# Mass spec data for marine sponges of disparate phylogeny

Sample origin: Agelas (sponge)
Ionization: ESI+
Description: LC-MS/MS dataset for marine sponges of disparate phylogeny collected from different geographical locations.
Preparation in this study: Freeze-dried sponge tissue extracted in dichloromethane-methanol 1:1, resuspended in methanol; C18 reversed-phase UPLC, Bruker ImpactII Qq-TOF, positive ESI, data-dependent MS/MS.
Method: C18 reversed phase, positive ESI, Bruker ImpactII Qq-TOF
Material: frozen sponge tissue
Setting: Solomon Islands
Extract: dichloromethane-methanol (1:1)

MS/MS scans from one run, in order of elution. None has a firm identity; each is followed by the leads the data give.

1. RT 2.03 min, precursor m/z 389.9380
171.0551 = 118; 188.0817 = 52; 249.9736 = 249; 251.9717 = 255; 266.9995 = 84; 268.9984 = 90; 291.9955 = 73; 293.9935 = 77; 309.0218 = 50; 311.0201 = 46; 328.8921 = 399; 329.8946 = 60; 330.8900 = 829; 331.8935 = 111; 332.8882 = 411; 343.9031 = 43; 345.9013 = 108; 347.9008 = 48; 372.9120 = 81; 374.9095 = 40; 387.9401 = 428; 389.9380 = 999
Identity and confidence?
Reads as inorganic or metal-containing ion. Estimated probability 0.80.

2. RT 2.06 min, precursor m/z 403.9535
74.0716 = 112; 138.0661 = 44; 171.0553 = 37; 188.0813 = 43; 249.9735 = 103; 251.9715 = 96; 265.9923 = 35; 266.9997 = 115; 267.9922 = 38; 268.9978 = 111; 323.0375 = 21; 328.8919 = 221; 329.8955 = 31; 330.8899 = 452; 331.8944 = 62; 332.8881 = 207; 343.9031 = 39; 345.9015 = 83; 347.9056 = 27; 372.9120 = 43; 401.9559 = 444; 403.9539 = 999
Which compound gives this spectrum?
Reads as inorganic or metal-containing ion. Estimated probability 0.80.

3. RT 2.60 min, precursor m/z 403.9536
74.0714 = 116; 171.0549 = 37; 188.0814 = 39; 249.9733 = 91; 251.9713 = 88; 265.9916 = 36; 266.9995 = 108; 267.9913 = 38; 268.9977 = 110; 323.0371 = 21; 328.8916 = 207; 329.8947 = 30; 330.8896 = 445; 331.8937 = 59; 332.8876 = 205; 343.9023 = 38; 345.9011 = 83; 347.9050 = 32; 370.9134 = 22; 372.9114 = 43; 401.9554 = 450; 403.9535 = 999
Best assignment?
Reads as inorganic or metal-containing ion. Estimated probability 0.80.

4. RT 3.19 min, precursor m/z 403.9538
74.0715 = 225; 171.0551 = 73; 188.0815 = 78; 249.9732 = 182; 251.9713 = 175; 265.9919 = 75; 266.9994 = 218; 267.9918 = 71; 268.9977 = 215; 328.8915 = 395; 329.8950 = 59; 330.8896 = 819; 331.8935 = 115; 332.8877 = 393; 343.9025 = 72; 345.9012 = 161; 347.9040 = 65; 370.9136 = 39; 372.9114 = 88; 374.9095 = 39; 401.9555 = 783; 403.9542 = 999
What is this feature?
Reads as inorganic or metal-containing ion. Estimated probability 0.80.

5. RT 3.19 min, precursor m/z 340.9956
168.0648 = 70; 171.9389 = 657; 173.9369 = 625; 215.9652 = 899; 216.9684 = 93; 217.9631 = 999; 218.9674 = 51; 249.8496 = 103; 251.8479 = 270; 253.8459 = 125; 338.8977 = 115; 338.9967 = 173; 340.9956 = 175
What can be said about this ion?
Reads as inorganic or metal-containing ion. Estimated probability 0.80.

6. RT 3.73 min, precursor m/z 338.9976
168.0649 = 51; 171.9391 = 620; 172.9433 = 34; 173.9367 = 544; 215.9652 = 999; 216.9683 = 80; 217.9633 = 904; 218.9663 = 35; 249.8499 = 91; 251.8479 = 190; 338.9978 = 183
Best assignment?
Reads as inorganic or metal-containing ion. Estimated probability 0.80.

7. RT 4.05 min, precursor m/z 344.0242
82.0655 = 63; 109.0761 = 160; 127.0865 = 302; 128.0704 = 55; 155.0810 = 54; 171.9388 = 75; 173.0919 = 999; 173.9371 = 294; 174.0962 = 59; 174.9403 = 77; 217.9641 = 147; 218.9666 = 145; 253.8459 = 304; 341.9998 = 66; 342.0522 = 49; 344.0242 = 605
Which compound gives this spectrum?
Tentatively manzacidin A, CC1(COC(=O)c2cc(Br)c[nH]2)CC(C(=O)O)N=CN1 or a related isomer (C12H14BrN3O4, [M+H]+). Estimated probability 0.52.
Ranked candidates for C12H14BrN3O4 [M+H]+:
  manzacidin A, CC1(COC(=O)c2cc(Br)c[nH]2)CC(C(=O)O)N=CN1, p=0.38
  CC1(COC(=O)c2ccc(Br)[nH]2)CC(C(=O)O)N=CN1, p=0.04
  not listed, p=0.58
Peaks:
  82.0655 C5H8N+
  109.0761 C6H9N2+
  127.0865 C6H11N2O+
  128.0704 C6H10NO2+
  155.0810 C7H11N2O2+
  171.9388 C5H3BrNO+
  173.0919 C7H13N2O3+
  218.9666 C10H6BrN+•
  344.0242 C12H15BrN3O4+ (precursor)

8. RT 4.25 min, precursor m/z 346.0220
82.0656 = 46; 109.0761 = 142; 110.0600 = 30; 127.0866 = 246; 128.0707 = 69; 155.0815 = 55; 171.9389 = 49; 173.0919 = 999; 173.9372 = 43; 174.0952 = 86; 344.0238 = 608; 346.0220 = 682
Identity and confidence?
Low-mass fragments fit 128.0707 C6H10NO2+, 127.0866 C6H11N2O+, 109.0761 C6H9N2+. Formula: undetermined. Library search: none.

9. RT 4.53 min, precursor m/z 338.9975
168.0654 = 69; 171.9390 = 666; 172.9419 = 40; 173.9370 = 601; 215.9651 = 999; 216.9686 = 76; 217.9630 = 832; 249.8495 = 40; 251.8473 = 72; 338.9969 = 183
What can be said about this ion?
Reads as inorganic or metal-containing ion. Estimated probability 0.80.

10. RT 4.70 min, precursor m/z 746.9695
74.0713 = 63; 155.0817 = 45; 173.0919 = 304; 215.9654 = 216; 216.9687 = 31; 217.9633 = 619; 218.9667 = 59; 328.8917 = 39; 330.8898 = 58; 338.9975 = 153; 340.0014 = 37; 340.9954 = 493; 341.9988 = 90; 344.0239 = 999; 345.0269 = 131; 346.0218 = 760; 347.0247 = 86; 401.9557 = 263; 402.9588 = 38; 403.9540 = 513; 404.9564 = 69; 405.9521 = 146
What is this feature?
Low-mass fragments fit 173.0919 C7H13N2O3+, 74.0713 C2H8N3+. Formula: undetermined. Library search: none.

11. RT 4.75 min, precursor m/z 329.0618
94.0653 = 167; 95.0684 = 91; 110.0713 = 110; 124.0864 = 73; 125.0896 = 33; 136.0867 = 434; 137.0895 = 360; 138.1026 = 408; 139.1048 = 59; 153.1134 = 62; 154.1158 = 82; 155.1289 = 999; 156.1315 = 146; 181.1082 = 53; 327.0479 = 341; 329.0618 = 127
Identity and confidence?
Low-mass fragments fit 124.0864 C6H10N3+, 94.0653 C6H8N+. Formula: undetermined. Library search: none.

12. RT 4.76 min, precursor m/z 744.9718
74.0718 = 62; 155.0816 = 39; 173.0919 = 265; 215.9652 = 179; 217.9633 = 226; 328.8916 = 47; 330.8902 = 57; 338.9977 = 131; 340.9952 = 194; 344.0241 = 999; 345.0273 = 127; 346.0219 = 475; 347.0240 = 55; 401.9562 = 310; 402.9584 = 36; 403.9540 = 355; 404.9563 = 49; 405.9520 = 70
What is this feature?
Low-mass fragments fit 173.0919 C7H13N2O3+, 74.0718 C2H8N3+. Formula: undetermined. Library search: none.

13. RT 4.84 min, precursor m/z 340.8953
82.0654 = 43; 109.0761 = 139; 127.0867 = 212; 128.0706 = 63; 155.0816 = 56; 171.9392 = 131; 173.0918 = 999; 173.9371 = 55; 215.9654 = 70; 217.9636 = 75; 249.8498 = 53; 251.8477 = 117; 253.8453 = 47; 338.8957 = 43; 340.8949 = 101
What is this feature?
Low-mass fragments fit 128.0706 C6H10NO2+, 127.0867 C6H11N2O+, 109.0761 C6H9N2+. Formula: undetermined. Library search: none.

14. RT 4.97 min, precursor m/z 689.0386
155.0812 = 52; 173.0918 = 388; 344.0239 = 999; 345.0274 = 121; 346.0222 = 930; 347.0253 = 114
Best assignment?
Low-mass fragments fit 173.0918 C7H13N2O3+, 155.0812 C7H11N2O2+. Formula: undetermined. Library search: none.

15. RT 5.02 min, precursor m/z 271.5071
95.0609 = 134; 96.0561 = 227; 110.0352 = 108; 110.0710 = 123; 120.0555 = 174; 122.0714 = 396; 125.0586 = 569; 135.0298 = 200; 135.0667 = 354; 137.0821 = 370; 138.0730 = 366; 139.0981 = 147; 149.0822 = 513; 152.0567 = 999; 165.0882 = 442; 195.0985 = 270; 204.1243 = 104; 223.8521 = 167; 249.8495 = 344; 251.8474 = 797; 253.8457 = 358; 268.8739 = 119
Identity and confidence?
Formula: undetermined. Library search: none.

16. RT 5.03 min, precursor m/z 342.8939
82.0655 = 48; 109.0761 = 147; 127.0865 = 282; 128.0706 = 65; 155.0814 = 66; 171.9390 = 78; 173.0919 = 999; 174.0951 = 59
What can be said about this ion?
Low-mass fragments fit 128.0706 C6H10NO2+, 127.0865 C6H11N2O+, 109.0761 C6H9N2+. Formula: undetermined. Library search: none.

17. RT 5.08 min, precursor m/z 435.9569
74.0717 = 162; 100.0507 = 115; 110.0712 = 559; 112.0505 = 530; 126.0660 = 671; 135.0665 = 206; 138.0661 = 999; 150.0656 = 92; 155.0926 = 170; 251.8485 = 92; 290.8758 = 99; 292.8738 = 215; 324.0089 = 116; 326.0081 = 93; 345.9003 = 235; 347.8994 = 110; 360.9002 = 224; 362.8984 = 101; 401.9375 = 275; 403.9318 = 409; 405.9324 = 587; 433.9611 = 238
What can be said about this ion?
Mass differences fit CH4O to 403.9318. Low-mass fragments fit 126.0660 C5H8N3O+, 74.0717 C2H8N3+. Formula: undetermined. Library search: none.

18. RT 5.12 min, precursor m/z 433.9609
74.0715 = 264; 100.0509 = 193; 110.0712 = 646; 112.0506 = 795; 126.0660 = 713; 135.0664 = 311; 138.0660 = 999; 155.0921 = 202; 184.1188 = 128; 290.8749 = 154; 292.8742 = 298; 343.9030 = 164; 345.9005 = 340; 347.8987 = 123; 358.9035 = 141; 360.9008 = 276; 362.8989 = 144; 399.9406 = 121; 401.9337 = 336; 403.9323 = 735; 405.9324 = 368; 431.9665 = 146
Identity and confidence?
Mass differences fit CH4O to 401.9337. Low-mass fragments fit 155.0921 C6H11N4O+, 138.0660 C6H8N3O+, 126.0660 C5H8N3O+, 74.0715 C2H8N3+. Formula: undetermined. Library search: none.

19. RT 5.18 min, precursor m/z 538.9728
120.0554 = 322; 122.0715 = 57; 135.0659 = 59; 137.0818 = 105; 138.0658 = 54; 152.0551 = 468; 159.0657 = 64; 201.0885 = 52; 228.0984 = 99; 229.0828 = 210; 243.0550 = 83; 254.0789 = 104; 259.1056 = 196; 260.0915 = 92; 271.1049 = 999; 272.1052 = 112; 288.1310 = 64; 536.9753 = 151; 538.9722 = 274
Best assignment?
Low-mass fragments fit 138.0658 C6H8N3O+, 120.0554 C6H6N3+. Formula: undetermined. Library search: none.

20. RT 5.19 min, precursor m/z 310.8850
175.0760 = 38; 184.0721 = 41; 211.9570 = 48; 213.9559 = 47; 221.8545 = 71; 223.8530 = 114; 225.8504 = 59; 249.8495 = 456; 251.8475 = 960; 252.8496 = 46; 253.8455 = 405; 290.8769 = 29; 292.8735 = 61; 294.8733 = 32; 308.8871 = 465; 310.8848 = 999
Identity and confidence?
Reads as inorganic or metal-containing ion. Estimated probability 0.80.

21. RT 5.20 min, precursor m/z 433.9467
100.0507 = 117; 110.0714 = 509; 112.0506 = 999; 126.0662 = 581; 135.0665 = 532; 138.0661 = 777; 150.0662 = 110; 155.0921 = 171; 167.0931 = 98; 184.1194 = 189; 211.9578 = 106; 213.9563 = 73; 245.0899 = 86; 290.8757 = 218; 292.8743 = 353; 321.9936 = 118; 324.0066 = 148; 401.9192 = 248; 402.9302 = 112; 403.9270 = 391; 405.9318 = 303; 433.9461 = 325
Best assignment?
Mass differences fit CH4O to 401.9192. Low-mass fragments fit 155.0921 C6H11N4O+. Formula: undetermined. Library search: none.

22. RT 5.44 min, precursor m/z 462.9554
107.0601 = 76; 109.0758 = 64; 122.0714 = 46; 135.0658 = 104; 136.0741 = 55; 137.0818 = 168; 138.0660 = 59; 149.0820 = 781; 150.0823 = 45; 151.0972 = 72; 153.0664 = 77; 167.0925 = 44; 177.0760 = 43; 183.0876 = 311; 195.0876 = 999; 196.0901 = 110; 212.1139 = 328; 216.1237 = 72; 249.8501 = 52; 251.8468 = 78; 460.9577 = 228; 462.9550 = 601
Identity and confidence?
Low-mass fragments fit 137.0818 C6H9N4+, 109.0758 C6H9N2+, 107.0601 C6H7N2+. Formula: undetermined. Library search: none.
